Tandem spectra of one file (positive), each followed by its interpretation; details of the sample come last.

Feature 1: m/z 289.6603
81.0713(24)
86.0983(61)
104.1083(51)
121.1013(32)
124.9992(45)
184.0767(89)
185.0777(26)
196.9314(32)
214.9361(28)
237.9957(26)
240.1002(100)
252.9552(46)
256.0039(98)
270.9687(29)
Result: Not annotated. RT = 489 s

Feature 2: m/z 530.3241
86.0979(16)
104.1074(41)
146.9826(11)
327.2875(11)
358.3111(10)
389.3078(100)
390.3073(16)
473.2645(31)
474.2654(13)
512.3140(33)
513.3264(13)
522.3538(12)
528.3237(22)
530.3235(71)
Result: The ion is C27H49NO7P+. Class: Glycerophospholipids. A better scan would help confirm this. (p = 0.97). RT = 492 s

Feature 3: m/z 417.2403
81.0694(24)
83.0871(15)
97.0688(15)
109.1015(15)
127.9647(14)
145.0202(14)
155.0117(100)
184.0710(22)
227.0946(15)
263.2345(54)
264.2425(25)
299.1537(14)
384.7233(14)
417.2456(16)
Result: Main product ions: 155.0117 C3H8O5P+, 109.1015 C8H13+, 81.0694 C6H9+. Ion formula probably C21H38O6P+. RT = 496 s

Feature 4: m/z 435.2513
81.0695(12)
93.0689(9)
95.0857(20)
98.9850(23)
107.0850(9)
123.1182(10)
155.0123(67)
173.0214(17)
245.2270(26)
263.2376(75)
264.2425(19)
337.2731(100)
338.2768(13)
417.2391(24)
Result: Assigned ions: 263.2376 C18H31O+, 245.2270 C18H29+, 98.9850 H4O4P+. The ion is C21H40O7P+. RT = 496 s

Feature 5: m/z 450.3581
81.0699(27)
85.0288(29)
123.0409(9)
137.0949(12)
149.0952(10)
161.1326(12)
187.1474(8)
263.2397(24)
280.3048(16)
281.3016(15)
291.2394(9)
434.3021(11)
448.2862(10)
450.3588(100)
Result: Fragment formulas: 263.2397 C18H31O+, 161.1326 C12H17+, 85.0288 C4H5O2+, 81.0699 C6H9+. Ion formula probably C27H48NO4+. RT = 500 s

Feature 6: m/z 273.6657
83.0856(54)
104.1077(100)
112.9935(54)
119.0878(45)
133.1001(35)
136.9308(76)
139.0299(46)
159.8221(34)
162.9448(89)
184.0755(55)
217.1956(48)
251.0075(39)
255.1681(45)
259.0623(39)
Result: Likely inorganic or metal-containing ion. A better scan would help confirm this. (p = 0.74). RT = 501 s

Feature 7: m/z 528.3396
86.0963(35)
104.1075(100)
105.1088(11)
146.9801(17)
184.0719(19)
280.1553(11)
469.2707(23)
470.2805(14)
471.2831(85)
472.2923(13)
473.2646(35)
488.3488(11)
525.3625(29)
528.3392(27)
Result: Ion formula probably C26H52NNaO6P+. A better scan would help confirm this. RT = 501 s

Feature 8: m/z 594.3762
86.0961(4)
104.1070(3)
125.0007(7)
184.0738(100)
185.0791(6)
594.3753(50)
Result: Assigned ions: 184.0738 C5H15NO4P+, 125.0007 C2H6O4P+. A weak lead: PC 21:1;O, C29H56NO9P, [M+H]+. (p = 0.54). RT = 503 s

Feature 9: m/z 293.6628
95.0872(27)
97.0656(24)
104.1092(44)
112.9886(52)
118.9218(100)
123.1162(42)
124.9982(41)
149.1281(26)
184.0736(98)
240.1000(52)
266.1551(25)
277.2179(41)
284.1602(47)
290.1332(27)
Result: Unassigned. RT = 504 s

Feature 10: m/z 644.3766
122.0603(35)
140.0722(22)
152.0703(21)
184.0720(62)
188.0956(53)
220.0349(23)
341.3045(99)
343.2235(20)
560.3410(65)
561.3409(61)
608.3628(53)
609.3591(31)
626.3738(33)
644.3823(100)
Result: Ion formula probably C29H59NO12P+. A better scan would help confirm this. RT = 504 s

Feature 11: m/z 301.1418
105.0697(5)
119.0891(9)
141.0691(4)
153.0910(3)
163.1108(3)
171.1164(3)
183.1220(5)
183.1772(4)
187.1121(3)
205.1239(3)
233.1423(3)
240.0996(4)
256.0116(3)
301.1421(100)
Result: Peaks explained: 163.1108 C9H16NaO+, 105.0697 C8H9+. Ion formula probably C16H22NaO4+. RT = 506 s

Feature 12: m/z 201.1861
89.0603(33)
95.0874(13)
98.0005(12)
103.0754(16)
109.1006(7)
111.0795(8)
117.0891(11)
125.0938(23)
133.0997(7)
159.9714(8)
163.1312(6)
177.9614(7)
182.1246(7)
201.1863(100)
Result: The ion is C12H25O2+. A better scan would help confirm this. RT = 507 s

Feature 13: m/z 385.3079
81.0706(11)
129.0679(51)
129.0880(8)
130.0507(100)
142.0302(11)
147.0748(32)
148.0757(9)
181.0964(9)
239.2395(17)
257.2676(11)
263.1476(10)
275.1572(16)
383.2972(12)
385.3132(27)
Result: Fragments: 239.2395 C16H31O+, 130.0507 C5H8NO3+. Likely Gln-C16:0, CCCCCCCCCCCCCCCC(=O)NC(CCC(N)=O)C(=O)O or a close isomer (C21H40N2O4, [M+H]+). RT = 507 s

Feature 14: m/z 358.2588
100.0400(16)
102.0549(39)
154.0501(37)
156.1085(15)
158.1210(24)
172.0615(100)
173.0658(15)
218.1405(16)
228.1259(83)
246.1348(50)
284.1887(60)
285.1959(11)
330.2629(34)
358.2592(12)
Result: Main product ions: 284.1887 C15H26NO4+, 246.1348 C11H20NO5+, 172.0615 C7H10NO4+. Ion C19H36NO5+, likely [M+H]+ of C19H35NO5; structure open. (p = 0.84). RT = 512 s

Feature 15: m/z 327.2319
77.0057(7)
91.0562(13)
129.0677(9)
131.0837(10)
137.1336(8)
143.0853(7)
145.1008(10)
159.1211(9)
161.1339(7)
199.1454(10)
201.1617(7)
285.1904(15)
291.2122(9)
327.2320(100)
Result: Neutral losses: 2 H2O to 291.2122. Low-mass fragments fit 161.1339 C12H17+, 143.0853 C11H11+, 137.1336 C10H17+. RT = 513 s

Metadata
Species: Homo sapiens
MS platform: maXis 4G
Preparation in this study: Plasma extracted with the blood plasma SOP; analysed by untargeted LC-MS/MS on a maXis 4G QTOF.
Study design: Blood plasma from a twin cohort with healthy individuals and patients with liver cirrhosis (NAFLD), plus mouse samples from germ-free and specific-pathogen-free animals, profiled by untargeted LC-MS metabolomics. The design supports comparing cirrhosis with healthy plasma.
Clinical group: healthy
Material: blood plasma
Project: Nobel twin study blood plasma
Accession: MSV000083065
